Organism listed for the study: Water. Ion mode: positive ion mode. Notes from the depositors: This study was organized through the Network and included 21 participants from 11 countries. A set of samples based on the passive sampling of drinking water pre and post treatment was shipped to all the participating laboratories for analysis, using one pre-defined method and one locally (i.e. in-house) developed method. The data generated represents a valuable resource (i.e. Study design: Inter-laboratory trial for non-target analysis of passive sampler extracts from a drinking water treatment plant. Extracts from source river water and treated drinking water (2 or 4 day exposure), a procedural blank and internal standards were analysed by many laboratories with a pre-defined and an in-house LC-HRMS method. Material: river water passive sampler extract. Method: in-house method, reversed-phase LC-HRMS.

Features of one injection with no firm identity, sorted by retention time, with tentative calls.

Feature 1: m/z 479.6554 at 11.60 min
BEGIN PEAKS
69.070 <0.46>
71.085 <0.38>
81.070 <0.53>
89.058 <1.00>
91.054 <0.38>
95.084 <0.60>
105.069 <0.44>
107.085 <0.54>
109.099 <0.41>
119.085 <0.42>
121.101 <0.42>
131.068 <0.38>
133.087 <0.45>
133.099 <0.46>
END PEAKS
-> By mass alone: 121.101 C9H13+, 107.085 C8H11+, 81.070 C6H9+, 69.070 C5H9+. No confident formula. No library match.

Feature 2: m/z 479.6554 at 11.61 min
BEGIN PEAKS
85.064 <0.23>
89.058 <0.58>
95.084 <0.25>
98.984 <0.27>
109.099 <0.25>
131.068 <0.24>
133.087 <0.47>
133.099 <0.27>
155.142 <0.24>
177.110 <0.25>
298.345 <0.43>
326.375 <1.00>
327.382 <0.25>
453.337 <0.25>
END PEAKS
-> No confident formula. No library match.

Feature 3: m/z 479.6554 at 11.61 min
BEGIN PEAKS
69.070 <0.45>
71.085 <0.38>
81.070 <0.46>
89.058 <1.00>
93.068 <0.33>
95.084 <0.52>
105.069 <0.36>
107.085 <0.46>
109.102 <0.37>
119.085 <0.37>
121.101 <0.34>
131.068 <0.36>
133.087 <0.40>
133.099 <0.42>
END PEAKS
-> By mass alone: 121.101 C9H13+, 107.085 C8H11+, 81.070 C6H9+, 69.070 C5H9+. No confident formula. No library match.

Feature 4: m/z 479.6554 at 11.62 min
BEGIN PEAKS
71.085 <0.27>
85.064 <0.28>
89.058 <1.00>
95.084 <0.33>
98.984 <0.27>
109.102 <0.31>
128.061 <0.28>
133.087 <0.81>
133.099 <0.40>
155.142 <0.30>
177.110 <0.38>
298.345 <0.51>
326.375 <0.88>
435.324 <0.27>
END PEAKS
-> No confident formula. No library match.

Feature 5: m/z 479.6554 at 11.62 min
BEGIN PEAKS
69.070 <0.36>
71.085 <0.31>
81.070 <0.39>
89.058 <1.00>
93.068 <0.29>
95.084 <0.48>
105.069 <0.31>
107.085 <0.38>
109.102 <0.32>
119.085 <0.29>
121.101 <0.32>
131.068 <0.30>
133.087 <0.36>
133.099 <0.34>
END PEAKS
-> By mass alone: 121.101 C9H13+, 107.085 C8H11+, 81.070 C6H9+, 69.070 C5H9+. No confident formula. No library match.

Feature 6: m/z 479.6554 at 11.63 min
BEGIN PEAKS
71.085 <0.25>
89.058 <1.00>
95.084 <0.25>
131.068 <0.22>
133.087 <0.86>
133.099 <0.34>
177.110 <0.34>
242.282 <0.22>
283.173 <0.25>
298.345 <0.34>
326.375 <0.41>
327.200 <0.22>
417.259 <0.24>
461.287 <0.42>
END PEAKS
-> No confident formula. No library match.

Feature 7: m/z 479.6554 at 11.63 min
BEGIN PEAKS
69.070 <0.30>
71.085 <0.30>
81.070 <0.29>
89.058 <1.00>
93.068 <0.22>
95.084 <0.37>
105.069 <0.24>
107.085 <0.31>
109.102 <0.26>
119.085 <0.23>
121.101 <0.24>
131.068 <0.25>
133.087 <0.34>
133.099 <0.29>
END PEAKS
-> By mass alone: 121.101 C9H13+, 107.085 C8H11+, 81.070 C6H9+, 69.070 C5H9+. No confident formula. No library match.

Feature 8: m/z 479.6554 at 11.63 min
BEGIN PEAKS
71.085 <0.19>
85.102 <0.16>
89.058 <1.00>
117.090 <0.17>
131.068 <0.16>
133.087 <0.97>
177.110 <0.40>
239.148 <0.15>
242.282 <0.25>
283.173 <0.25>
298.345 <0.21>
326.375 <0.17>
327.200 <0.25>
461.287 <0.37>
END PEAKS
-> No confident formula. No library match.
